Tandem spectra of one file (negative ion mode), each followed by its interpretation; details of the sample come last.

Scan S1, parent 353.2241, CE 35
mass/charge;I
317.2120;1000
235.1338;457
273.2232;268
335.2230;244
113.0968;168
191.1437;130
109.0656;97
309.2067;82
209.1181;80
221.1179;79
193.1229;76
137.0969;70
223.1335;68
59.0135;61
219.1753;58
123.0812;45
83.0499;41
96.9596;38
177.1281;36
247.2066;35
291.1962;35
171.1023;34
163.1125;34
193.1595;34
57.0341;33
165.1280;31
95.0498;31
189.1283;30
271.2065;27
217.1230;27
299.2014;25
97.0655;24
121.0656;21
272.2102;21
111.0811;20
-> No formula scored well. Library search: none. The spectrum may be mixed. RT 9.4 min.

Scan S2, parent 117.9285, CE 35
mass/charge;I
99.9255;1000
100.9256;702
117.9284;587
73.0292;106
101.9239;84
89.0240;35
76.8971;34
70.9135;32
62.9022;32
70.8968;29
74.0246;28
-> Likely inorganic or metal-containing ion. Estimated probability 0.80. RT 9.4 min.

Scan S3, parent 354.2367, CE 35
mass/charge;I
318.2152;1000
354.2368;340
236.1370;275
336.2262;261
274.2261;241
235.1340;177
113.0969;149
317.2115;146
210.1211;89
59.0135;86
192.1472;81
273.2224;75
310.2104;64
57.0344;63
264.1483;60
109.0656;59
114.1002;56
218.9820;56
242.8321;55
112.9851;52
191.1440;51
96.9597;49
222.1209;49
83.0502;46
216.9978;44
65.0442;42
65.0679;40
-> The ion is C20H33O5-. What was isolated is the M+1 isotope of that ion. RT 9.4 min.

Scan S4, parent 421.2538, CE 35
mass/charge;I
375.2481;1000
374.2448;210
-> The ion is C22H34N3O5-. What was isolated is the M+1 isotope of that ion. RT 9.5 min.

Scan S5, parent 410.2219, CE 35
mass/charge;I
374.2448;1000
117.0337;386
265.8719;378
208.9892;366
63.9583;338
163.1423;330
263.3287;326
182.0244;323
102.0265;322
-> Ion formula probably C21H33ClN3O3-. A better scan would help confirm this. RT 9.5 min.

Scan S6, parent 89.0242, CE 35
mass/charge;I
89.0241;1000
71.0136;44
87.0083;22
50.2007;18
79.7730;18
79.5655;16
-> Ion C3H5O3-, likely [M-H]- of C3H6O3; structure open. RT 9.5 min.

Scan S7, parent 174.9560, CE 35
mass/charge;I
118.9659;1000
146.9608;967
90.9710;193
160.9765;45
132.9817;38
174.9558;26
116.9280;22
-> Likely calcium adduct ion: CaC3H3O6-. Estimated probability 0.89. RT 9.5 min.

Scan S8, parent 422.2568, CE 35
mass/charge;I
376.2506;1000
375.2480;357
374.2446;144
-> Ion formula probably C22H34N3O5-. What was isolated is the M+2 isotope of that ion. RT 9.5 min.

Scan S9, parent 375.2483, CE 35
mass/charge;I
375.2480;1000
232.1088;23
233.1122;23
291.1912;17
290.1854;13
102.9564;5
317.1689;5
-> Ion formula probably C21H32N3O3-. What was isolated is the M+1 isotope of that ion. RT 9.5 min.

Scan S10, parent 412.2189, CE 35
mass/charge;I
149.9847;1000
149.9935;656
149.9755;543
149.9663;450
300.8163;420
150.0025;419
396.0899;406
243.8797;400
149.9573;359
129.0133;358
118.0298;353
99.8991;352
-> Ion formula probably C21H33ClN3O3-. What was isolated is the M+2 isotope of that ion. RT 9.5 min.

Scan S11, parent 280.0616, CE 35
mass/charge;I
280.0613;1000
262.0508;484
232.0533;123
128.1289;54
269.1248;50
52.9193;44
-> Ion formula probably C16H10NO4-. Estimated probability 0.83. RT 9.5 min.
Structure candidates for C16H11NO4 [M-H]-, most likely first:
- 0.08 2-nitro-7,8-dihydrofluoranthene-7,8-diol, O=[N+]([O-])c1cc2c3c(cccc3c1)C1=C2C=CC(O)C1O
- 0.04 5-nitro-7,8-dihydrofluoranthene-7,8-diol, O=[N+]([O-])c1cc2c3c(cccc3c1)C1=C2C(O)C(O)C=C1
- 0.88 other

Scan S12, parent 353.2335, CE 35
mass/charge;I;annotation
353.2338;1000;precursor
167.1075;705;C10H15O2- loss of C10H18O3
85.0292;455;C4H5O2-
96.9599;282;
209.1183;240;C12H17O3- loss of C8H16O2
57.0343;224;C3H5O-
317.2117;215;C20H29O3- loss of 2 H2O
335.2223;159;C20H31O4- loss of H2O
113.0967;153;C7H13O-
59.0134;126;C2H3O2-
183.0120;109;
235.1340;94;C14H19O3- loss of C6H14O2
221.1183;86;C13H17O3- loss of C7H16O2
149.0966;73;C10H13O-
218.9419;71;
95.0500;66;C6H7O-
83.0501;66;C5H7O-
71.0136;65;C3H3O2-
193.1232;64;C12H17O2- loss of C8H16O3
349.2174;62;
304.9240;59;
215.1477;56;
99.8562;51;
-> Tentatively the lipid FA 20:3;O3 (C20H34O5, [M-H]-). Estimated probability 0.53. RT 9.5 min.

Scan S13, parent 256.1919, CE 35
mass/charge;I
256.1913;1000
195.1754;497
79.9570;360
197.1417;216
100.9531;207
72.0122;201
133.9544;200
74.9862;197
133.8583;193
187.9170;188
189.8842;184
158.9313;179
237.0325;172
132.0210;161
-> The ion is C14H26NO3-. A better scan would help confirm this. Some main peaks are unassigned, so the spectrum may be mixed. RT 9.5 min.

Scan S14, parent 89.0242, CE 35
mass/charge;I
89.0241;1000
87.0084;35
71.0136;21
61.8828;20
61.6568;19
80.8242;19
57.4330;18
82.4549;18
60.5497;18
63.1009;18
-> Ion C3H5O3-, likely [M-H]- of C3H6O3; structure open. RT 9.6 min.

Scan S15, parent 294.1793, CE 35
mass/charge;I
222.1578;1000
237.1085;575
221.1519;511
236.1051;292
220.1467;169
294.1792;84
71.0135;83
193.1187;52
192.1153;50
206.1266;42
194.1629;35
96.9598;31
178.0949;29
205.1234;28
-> The ion is C17H25O4-. What was isolated is the M+1 isotope of that ion. RT 9.6 min.

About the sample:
Organism or sample type: Homo sapiens
Mass spectrometer: Thermo Fusion Tribrid Orbitrap
Study design: The study examines how faecal microbiota transplantation combined with an anti-inflammatory diet changes the mucosal metabolome in ulcerative colitis. Recto-sigmoidal biopsies were taken from non-IBD controls and from patients before and after 7 weekly FMT-AID sessions.
Treatment: before FMT-AID
Clinical group: ulcerative colitis
Material: colon biopsy
Sample metadata: chromatography: Reversed phase; ACQUITY UPLC CSH C18 (100 x 1 mm, 1.7 um); factor: Pre-FMT
Data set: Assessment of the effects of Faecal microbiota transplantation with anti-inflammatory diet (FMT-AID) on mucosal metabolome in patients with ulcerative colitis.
